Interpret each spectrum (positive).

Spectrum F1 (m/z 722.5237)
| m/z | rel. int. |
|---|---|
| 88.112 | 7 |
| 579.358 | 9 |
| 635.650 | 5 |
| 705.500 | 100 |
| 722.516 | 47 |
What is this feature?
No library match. Tentative formulas, best first: C47H68N3O3+ (score 0.16, explains 72%). Small ions: 88.112 C5H14N+. Elutes at 531 s.

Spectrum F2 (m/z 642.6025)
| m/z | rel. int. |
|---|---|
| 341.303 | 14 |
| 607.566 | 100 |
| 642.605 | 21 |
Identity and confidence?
Tentative composition C39H80NO5+. Elutes at 533 s.
Peak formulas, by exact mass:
- 642.605 precursor
- 607.566 C39H75O4+ loss of H2O + NH3
- 341.303 C21H41O3+

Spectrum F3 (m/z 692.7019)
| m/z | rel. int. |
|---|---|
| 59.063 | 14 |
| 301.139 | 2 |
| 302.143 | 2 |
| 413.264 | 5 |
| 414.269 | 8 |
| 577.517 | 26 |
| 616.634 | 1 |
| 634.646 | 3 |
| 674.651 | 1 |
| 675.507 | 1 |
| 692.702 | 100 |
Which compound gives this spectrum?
Tentative composition C44H90N3O2+. Another ion of the same compound would help confirm this. Elutes at 533 s.

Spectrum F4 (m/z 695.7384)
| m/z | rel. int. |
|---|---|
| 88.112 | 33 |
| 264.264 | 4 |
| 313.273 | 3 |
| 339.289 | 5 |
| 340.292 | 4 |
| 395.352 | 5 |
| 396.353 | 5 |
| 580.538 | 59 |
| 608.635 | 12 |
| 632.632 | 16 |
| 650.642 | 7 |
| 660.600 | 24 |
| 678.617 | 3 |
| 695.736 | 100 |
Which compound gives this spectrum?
Reads as inorganic or metal-containing ion. Elutes at 534 s.

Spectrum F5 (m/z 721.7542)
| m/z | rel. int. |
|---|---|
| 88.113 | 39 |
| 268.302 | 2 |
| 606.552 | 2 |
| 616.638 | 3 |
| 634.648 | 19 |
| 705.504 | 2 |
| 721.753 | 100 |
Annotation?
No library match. Tentative formulas, best first: C47H97N2O2+ (score 0.31, explains 55%). Small ions: 88.113 C5H14N+. Elutes at 534 s.

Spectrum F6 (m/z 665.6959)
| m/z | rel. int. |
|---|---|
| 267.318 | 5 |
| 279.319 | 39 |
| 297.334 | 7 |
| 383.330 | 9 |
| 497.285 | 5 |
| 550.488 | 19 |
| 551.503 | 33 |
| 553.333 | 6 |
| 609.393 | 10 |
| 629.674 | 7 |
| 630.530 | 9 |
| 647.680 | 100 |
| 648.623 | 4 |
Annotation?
Reads as inorganic or metal-containing ion. Elutes at 536 s.

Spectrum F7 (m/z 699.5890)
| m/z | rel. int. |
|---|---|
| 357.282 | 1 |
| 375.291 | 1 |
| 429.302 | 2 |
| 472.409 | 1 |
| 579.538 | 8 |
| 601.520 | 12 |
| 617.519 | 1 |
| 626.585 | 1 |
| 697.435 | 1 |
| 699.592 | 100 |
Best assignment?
Reads as inorganic or metal-containing ion. Elutes at 536 s.

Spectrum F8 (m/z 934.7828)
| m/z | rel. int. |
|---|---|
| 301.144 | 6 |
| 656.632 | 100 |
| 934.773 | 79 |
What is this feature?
Tentative composition C60H104NO6+. Elutes at 536 s.
Peak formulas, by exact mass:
- 656.632 C44H82NO2+
- 301.144 C18H21O4+

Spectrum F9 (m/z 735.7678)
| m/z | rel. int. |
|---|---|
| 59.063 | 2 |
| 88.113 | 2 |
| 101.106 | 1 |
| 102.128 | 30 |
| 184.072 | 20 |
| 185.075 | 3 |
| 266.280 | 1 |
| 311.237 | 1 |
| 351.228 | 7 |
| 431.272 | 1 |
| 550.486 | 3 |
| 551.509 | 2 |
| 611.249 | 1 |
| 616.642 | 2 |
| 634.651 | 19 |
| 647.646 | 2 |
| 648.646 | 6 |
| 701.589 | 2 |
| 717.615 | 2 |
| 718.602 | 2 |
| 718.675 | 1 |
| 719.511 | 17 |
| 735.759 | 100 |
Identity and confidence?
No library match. No formula scored well. Small ions: 102.128 C6H16N+, 88.113 C5H14N+. Elutes at 538 s.

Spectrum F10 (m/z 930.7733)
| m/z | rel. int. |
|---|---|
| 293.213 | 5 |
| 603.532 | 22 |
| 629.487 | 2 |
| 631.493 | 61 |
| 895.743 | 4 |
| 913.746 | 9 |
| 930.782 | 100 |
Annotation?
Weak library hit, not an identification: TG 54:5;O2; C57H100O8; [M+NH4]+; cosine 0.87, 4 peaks. No formula scored well. Losses from the precursor: NH3 to 913.746. Elutes at 541 s.

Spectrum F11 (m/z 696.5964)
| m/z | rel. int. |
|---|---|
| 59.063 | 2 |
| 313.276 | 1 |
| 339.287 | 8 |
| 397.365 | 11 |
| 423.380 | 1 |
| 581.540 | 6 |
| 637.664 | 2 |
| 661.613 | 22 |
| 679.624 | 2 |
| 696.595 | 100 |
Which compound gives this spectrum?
Tentative composition C45H78NO4+. Class: Steroids and steroid derivatives. This scan alone may not settle the call. Elutes at 555 s.
Peak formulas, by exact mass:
- 696.595 precursor
- 397.365 C25H49O3+
- 339.287 C21H39O3+

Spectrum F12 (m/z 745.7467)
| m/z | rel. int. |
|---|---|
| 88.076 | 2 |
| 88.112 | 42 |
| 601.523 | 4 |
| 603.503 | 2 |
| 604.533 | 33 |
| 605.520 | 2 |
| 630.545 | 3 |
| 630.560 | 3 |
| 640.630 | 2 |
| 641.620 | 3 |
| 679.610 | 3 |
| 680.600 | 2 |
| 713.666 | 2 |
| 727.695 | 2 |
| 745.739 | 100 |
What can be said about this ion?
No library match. No formula scored well. Small ions: 88.112 C5H14N+, 88.076 C4H10NO+. Elutes at 555 s.

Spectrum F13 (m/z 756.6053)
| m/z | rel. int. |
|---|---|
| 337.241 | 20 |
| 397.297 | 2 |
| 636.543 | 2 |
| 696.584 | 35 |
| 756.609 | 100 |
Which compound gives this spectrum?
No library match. Tentative formulas, best first: C47H83NO4P+ (score 0.10, explains 84%). Losses from the precursor: C2H4O2 to 696.584. Elutes at 555 s.

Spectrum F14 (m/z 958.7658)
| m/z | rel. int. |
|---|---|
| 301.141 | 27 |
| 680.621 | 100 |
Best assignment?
Tentative composition C56H105NNaO9+. Another ion of the same compound would help confirm this. Elutes at 556 s.
Peak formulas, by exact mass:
- 680.621 C42H82NO5+
- 301.141 C16H22NaO4+

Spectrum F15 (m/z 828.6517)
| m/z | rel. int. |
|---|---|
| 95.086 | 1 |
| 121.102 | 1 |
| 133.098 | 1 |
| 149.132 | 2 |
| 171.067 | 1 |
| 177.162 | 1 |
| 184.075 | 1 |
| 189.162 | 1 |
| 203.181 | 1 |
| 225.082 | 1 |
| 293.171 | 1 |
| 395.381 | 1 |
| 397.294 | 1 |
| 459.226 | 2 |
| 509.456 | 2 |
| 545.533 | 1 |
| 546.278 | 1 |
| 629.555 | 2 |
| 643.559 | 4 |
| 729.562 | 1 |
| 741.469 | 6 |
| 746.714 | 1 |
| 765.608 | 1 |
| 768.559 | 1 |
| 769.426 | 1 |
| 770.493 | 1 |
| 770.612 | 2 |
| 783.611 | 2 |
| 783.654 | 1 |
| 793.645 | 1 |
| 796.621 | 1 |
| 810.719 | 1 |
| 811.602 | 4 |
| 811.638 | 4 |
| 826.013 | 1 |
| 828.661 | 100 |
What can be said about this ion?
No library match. No formula scored well. Losses from the precursor: CH4O to 796.621. Small ions: 149.132 C11H17+, 121.102 C9H13+, 95.086 C7H11+. Elutes at 563 s.

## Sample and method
Species: Mus musculus
Treatment: palmitate + oleate
Genotype: wild type
Material: macrophages
Method: QTOF positive mode
Study: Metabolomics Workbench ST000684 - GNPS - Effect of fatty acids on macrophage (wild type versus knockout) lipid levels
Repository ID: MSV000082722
